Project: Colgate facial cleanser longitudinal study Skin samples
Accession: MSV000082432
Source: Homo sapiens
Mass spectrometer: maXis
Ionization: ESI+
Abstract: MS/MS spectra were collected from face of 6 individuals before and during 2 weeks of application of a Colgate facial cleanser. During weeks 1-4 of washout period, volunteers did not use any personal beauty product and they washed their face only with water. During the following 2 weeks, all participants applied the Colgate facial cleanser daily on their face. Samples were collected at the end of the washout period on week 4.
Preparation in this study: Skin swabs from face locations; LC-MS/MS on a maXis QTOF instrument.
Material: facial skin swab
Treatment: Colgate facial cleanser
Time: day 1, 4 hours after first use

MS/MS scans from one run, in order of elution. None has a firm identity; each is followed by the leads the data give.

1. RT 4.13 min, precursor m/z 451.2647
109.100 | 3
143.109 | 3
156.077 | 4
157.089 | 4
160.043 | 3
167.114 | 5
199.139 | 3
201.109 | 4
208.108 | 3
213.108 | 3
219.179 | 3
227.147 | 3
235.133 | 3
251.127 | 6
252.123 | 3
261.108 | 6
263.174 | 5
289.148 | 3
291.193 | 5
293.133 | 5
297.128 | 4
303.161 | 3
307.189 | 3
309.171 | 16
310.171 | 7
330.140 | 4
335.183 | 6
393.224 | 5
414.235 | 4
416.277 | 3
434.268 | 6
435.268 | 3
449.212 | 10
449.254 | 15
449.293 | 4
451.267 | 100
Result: Ion formula probably C23H40NaO7+. This spectrum alone may not be enough to confirm it.

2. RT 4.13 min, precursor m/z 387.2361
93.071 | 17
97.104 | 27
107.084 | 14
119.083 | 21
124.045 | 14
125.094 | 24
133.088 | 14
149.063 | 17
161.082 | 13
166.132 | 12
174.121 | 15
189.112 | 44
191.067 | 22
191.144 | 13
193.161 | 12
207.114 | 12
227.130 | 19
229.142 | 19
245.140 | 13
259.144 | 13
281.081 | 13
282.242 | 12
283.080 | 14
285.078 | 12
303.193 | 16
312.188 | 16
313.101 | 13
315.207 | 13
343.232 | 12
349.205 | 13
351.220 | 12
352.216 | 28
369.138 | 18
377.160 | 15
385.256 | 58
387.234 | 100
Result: Composition C20H35O7+; not identified further. This ion alone may not settle the call. Some main peaks are unassigned, so the spectrum may be mixed.

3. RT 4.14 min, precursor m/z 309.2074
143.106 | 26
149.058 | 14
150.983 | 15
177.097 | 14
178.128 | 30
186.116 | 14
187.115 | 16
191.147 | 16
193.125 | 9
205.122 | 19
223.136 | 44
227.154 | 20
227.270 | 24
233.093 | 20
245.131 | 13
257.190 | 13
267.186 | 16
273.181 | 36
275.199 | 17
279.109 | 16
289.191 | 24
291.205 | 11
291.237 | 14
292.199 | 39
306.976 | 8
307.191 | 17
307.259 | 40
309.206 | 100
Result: Ion formula probably C18H29O4+. A better scan would help confirm this. Some main peaks are unassigned, so the spectrum may be mixed.

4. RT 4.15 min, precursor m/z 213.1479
81.069 | 11 (C6H9+)
82.071 | 5
91.052 | 7
93.072 | 13
94.076 | 3
95.085 | 4
97.064 | 6 (C6H9O+)
105.067 | 6
111.080 | 16 (C7H11O+)
111.117 | 4 (C8H15+)
113.057 | 6
121.105 | 4
123.079 | 4
123.117 | 5 (C9H15+ (C3H6O3 lost))
125.063 | 4
131.092 | 6
135.116 | 10 (C10H15+ (C2H6O3 lost))
136.121 | 4
139.112 | 5 (C9H15O+ (C3H6O2 lost))
147.107 | 4
149.093 | 3
149.135 | 33
150.132 | 3
153.090 | 4
159.116 | 21 (C12H15+ (3 H2O lost))
160.123 | 6
167.141 | 9
177.131 | 22
195.137 | 100 (C12H19O2+ (H2O lost))
196.139 | 15
197.115 | 5 (C11H17O3+ (CH4 lost))
213.150 | 36 (C12H21O3+ (precursor))
Result: Likely formula C12H20O3 ([M+H]+, ion C12H21O3+). A better scan would help confirm this.

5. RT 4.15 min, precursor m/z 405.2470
99.079 | 12 (C6H11O+)
101.062 | 16
121.066 | 13
149.059 | 12 (C9H9O2+)
151.048 | 13
181.052 | 12
183.095 | 11
189.114 | 18
190.120 | 10
193.047 | 10
193.121 | 11 (C12H17O2+)
207.096 | 14
217.141 | 85 (C11H21O4+)
227.126 | 17 (C12H19O4+)
232.104 | 9
235.153 | 9 (C11H23O5+)
245.136 | 49 (C12H21O5+)
246.139 | 27
259.148 | 15
259.164 | 18
265.101 | 13
269.093 | 10
275.207 | 11
286.175 | 20
293.152 | 10
325.212 | 9
327.198 | 11 (C14H31O8+ (C6H6 lost))
369.221 | 25
370.205 | 11
370.230 | 10
373.197 | 10
386.224 | 14
387.239 | 100 (C20H35O7+ (H2O lost))
388.250 | 9
389.266 | 10
403.235 | 76
Result: Ion formula probably C20H37O8+.

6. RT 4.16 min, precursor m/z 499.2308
89.057 | 9
102.066 | 6
123.043 | 3
133.088 | 9
137.060 | 8 (C8H9O2+)
138.062 | 9
153.090 | 4 (C9H13O2+)
159.119 | 3
161.059 | 3
166.087 | 6
168.071 | 4
177.110 | 3
180.117 | 4
183.067 | 3
183.104 | 6
189.113 | 4 (C9H17O4+)
191.066 | 3
213.150 | 3
223.134 | 3
261.111 | 100
262.111 | 14
271.098 | 4
281.078 | 4
295.139 | 3
303.201 | 4
309.181 | 6 (C19H26NaO2+)
326.235 | 5
328.120 | 3
339.170 | 3
347.183 | 3
431.259 | 3
446.289 | 3
465.241 | 4
483.276 | 3
496.323 | 6
497.240 | 9
Result: Ion formula probably C26H36NaO8+. A better scan would help confirm this.

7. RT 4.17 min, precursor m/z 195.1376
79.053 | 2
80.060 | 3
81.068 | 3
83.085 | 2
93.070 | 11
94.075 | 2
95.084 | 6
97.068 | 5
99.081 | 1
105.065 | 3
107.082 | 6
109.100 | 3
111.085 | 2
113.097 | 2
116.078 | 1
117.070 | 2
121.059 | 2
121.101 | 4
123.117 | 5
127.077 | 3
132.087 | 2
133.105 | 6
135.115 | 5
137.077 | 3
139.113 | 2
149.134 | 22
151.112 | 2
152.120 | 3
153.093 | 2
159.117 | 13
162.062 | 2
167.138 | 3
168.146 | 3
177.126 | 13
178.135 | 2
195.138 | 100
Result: Composition C12H19O2+; not identified further. A better scan would help confirm this.

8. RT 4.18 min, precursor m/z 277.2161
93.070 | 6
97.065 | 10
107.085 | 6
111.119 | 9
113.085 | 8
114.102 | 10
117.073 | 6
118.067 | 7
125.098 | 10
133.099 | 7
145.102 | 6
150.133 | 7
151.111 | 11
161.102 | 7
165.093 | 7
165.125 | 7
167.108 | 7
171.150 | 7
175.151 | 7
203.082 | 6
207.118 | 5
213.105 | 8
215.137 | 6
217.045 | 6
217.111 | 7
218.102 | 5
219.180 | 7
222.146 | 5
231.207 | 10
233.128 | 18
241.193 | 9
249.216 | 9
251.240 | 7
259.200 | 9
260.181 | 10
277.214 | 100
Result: Ion formula probably C18H29O2+.

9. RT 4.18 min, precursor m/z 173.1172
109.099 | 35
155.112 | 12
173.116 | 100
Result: Composition C9H17O3+; not identified further. A better scan would help confirm this.

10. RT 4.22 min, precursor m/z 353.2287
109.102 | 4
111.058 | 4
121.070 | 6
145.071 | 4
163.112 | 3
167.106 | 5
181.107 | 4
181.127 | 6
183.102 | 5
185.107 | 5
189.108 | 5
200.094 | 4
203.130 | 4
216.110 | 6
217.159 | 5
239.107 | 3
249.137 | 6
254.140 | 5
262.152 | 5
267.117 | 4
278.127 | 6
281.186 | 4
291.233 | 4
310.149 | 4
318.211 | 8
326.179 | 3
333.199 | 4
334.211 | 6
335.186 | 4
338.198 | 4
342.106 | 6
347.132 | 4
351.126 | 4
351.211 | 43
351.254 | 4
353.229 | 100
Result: Ion formula probably C20H33O5+. A better scan would help confirm this.

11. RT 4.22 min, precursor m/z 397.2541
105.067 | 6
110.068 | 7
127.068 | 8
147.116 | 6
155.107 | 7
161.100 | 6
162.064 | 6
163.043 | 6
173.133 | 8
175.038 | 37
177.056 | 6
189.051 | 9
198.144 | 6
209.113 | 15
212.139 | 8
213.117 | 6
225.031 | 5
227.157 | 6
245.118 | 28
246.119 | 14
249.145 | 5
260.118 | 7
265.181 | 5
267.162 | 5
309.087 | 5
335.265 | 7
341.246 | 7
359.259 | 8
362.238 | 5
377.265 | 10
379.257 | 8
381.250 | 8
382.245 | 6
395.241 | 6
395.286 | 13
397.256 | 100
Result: Ion formula probably C20H38NaO6+. This ion alone may not settle the call.

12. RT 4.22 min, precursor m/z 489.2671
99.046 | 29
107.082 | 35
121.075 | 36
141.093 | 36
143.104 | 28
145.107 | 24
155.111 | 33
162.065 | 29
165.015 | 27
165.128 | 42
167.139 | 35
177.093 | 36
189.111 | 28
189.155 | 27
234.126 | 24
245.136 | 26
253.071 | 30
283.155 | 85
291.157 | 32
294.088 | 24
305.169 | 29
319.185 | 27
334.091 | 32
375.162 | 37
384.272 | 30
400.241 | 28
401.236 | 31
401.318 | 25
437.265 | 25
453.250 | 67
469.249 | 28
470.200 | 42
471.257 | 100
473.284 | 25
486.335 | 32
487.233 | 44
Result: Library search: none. No confident formula. Neutral losses: H2O to 471.257. By mass alone: 165.128 C11H17O+, 145.107 C5H13N4O+.

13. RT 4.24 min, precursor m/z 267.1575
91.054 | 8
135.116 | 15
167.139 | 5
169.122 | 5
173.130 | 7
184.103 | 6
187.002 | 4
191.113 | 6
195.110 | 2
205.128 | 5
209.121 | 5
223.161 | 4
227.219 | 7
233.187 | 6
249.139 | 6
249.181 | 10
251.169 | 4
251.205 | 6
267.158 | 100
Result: Composition C15H23O4+; not identified further. A better scan would help confirm this.

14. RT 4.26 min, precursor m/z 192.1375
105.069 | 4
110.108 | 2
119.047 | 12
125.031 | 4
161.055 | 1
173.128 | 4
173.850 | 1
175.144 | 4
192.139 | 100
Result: Composition C12H18NO+; not identified further.

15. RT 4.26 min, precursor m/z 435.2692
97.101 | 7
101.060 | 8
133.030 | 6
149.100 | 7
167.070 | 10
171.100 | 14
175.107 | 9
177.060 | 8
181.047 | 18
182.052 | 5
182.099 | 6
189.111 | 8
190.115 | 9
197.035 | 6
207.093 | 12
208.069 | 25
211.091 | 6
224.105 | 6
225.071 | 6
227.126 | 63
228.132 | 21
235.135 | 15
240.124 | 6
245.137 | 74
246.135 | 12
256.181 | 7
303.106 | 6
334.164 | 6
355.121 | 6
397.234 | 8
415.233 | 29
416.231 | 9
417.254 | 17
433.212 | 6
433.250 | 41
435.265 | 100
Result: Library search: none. No confident formula. By mass alone: 97.101 C7H13+.
